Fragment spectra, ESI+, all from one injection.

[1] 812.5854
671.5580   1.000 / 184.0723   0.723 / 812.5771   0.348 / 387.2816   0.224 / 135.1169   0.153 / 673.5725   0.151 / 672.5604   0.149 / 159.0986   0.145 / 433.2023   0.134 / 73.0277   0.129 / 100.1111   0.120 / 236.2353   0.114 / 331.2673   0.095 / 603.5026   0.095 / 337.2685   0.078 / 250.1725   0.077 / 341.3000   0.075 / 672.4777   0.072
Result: Best ion formula, uncertain: C45H83NO9P+. Likely class: Glycerophospholipids. Elutes at 5.5 min.
Annotated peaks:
73.0277 C3H5O2+
100.1111 C6H14N+
135.1169 C10H15+
184.0723 C5H15NO4P+
671.5580 C43H75O5+
673.5725 C43H77O5+
812.5771 C45H83NO9P+ (precursor)

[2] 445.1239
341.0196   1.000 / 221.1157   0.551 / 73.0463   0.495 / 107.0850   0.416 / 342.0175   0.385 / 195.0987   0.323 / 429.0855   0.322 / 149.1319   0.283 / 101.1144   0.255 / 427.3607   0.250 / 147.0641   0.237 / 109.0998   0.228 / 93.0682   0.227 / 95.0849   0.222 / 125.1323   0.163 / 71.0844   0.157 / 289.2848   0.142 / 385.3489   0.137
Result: By mass alone: 149.1319 C11H17+, 125.1323 C9H17+, 107.0850 C8H11+, 95.0849 C7H11+, 71.0844 C5H11+. Elutes at 5.9 min.

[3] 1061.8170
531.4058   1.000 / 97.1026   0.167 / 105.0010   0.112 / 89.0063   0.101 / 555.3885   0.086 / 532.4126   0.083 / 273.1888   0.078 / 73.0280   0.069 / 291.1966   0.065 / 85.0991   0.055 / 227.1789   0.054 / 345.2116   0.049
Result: Best ion formula, uncertain: C60H117O10S2+. Much of the strong signal is not assigned to this ion. Elutes at 5.9 min.

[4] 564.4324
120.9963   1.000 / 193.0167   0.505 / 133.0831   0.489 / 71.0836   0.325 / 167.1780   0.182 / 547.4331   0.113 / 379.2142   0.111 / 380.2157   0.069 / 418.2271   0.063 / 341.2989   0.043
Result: Likely formula C30H58O6S ([M+NH4]+, ion C30H62NO6S+). This scan alone may not settle the call. Elutes at 5.9 min.
Structure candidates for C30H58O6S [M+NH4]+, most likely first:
Propanoic acid, 3,3'-sulfonylbis-, didodecyl ester, CCCCCCCCCCCCOC(=O)CCS(=O)(=O)CCC(=O)OCCCCCCCCCCCC (0.37)
not listed (0.63)
Annotated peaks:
120.9963 C3H5O3S+
193.0167 C6H9O5S+
379.2142 C18H35O6S+

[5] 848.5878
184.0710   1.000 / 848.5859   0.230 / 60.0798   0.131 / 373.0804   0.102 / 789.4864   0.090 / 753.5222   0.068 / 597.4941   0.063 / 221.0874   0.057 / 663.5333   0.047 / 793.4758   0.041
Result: Best ion formula, uncertain: C48H83NO9P+. This scan alone may not settle the call. Elutes at 6.0 min.

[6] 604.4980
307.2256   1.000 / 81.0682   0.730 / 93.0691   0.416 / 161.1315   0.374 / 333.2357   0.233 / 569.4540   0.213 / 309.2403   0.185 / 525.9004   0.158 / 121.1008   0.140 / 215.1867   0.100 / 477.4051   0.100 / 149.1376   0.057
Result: Best ion formula, uncertain: C37H66NO5+. Elutes at 6.2 min.
Annotated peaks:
93.0691 C7H9+
121.1008 C9H13+
161.1315 C12H17+
307.2256 C19H31O3+
309.2403 C19H33O3+
569.4540 C37H61O4+

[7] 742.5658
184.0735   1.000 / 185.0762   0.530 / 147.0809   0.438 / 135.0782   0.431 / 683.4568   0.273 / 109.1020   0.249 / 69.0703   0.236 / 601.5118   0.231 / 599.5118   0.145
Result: By mass alone: 109.1020 C8H13+, 69.0703 C5H9+. Elutes at 6.3 min.

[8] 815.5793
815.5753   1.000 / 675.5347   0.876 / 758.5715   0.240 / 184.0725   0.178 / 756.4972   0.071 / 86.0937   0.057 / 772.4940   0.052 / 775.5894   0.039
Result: Best ion formula, uncertain: C46H82NNaO7P+. What was isolated is the M+1 isotope of that ion. Elutes at 6.3 min.

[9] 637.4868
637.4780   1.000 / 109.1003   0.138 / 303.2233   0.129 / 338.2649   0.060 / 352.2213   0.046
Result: The ion is C39H66NaO5+. Another ion of the same compound would help confirm this. Elutes at 6.4 min.

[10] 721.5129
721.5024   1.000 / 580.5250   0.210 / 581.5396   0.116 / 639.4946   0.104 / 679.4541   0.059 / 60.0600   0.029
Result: Best ion formula, uncertain: C44H70N2O4P+. Another ion of the same compound would help confirm this. Elutes at 6.6 min.

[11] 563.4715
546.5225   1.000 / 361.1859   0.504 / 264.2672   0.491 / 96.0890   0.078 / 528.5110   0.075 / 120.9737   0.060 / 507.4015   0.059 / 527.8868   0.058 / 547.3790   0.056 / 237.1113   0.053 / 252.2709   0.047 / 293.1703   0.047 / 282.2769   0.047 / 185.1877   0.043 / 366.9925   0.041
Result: Best ion formula, uncertain: C33H64NaO5+. Another ion of the same compound would help confirm this. Elutes at 6.7 min.

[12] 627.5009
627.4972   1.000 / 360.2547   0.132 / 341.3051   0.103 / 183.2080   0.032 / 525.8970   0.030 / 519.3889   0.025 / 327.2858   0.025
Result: The ion is C38H68NaO5+. Another ion of the same compound would help confirm this. Elutes at 6.7 min.

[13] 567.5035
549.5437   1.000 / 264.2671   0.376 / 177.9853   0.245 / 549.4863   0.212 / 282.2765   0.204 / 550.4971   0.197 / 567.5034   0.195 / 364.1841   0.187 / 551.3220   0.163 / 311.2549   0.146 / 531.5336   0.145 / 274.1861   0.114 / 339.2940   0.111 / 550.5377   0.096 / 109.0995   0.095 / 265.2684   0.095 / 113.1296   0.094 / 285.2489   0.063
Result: Best ion formula, uncertain: C35H67O5+. Much of the strong signal is not assigned to this ion. Elutes at 6.8 min.

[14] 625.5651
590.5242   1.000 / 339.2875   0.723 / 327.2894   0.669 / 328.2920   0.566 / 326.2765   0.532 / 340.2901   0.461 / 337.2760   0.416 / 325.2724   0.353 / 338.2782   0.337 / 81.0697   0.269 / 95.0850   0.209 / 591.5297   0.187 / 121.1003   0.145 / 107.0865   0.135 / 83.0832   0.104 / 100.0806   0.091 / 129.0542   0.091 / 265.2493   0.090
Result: Best ion formula, uncertain: C38H74NO5+. What was isolated is the M+1 isotope of that ion. Elutes at 6.9 min.

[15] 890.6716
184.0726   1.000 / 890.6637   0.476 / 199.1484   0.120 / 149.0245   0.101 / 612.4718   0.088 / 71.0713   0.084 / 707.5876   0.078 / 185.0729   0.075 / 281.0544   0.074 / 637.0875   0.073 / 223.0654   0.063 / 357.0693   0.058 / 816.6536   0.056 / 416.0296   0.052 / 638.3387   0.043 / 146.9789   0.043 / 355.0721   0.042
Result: Likely formula C52H92NO8P ([M+H]+, ion C52H93NO8P+). Elutes at 7.0 min.
Annotated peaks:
184.0726 C5H15NO4P+
199.1484 C15H19+
355.0721 C19H16O5P+
890.6637 C52H93NO8P+ (precursor)

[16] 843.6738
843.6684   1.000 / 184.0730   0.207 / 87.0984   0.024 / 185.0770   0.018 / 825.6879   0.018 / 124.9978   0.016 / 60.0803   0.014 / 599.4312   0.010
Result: Likely the lipid PC 40:2 (C48H92NO8P, [M+H]+). What was isolated is the M+1 isotope of that ion. Elutes at 7.0 min.

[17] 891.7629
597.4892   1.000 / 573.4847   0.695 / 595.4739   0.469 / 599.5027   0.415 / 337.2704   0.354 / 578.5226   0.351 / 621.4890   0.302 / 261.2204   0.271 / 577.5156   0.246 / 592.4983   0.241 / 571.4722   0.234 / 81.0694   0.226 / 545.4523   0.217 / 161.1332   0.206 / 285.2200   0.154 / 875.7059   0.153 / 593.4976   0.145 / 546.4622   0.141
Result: By mass alone: 161.1332 C12H17+, 81.0694 C6H9+. Elutes at 7.6 min.

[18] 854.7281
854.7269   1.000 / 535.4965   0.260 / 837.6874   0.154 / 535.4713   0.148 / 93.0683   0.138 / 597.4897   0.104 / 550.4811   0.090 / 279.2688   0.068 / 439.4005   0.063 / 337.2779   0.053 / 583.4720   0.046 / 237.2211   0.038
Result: Best ion formula, uncertain: C54H96NO6+. Likely class: Glycerolipids. Elutes at 7.6 min.
Annotated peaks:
237.2211 C16H29O+
279.2688 C19H35O+
337.2779 C24H35N+•
535.4713 C34H63O4+
550.4811 C34H64NO4+
583.4720 C38H63O4+
597.4897 C39H65O4+
854.7269 C54H96NO6+ (precursor)

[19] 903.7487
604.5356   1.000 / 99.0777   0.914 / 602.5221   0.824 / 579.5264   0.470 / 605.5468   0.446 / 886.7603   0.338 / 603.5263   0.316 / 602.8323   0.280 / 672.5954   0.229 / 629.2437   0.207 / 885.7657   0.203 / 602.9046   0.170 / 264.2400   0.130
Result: Best ion formula, uncertain: C57H100NaO6+. This spectrum alone may not be enough to confirm it. Elutes at 7.9 min.

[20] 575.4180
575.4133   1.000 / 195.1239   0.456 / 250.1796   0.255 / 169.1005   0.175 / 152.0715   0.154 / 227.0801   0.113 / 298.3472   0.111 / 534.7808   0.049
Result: The ion is C29H60NaO9+. Another ion of the same compound would help confirm this. Elutes at 8.2 min.

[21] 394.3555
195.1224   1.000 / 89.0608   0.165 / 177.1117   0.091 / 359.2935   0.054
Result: Best ion formula, uncertain: C21H48NO5+. Elutes at 8.2 min.
Structure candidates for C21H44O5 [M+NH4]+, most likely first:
2-[2-[2-(2-tridecoxyethoxy)ethoxy]ethoxy]ethanol, CCCCCCCCCCCCCOCCOCCOCCOCCO (0.26)
2-[2-[2-[2-(11-methyldodecoxy)ethoxy]ethoxy]ethoxy]ethanol, CC(C)CCCCCCCCCCOCCOCCOCCOCCO (0.04)
2-[2-[2-(2-tridecan-6-yloxyethoxy)ethoxy]ethoxy]ethanol, CCCCCCCC(CCCCC)OCCOCCOCCOCCO (0.04)
2-[2-[2-(2-tridecan-7-yloxyethoxy)ethoxy]ethoxy]ethanol, CCCCCCC(CCCCCC)OCCOCCOCCOCCO (0.03)
not listed (0.63)
Annotated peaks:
195.1224 C8H19O5+

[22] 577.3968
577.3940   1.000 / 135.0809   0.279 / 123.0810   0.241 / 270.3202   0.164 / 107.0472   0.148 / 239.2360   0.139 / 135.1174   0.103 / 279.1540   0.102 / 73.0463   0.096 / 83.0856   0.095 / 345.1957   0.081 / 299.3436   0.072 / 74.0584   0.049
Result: Likely formula C28H58O10 ([M+Na]+, ion C28H58NaO10+). Likely class: Organooxygen compounds. Another ion of the same compound would help confirm this. Elutes at 8.4 min.
Annotated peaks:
83.0856 C6H11+
123.0810 C8H11O+
135.0809 C9H11O+
135.1174 C10H15+
239.2360 C16H31O+
577.3940 C28H58NaO10+ (precursor)

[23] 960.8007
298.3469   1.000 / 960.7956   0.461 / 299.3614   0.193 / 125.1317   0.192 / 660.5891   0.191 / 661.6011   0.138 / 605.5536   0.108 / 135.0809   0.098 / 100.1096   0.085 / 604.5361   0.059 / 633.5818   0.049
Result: By mass alone: 135.0809 C9H11O+, 125.1317 C9H17+. Elutes at 8.5 min.

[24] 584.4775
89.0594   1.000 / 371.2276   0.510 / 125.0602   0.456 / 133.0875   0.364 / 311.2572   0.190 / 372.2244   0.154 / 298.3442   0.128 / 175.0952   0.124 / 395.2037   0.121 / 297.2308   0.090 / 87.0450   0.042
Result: Best ion formula, uncertain: C30H66NO9+. Elutes at 8.7 min.
Annotated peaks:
87.0450 C4H7O2+
89.0594 C4H9O2+
125.0602 C7H9O2+
175.0952 C8H15O4+
311.2572 C19H35O3+
371.2276 C16H35O9+
372.2244 C15H34NO9+

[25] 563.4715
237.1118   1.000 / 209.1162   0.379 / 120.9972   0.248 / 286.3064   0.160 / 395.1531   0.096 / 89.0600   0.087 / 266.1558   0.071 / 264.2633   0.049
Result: Candidate ion formulas, none certain: C35H63O5+ 0.55. The first would be C35H62O5 as [M+H]+. Assuming C35H63O5+: fragments: 237.1118 C13H17O4+, 209.1162 C12H17O3+. Elutes at 8.7 min.

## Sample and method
Mass spectrometer: 6560 Q-TOF LC/MS
Study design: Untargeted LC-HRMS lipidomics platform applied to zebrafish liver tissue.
Run details: run type: pooled QC
Data set: Lipidomics of zebrafish liver tissues
Keywords: lipidomics
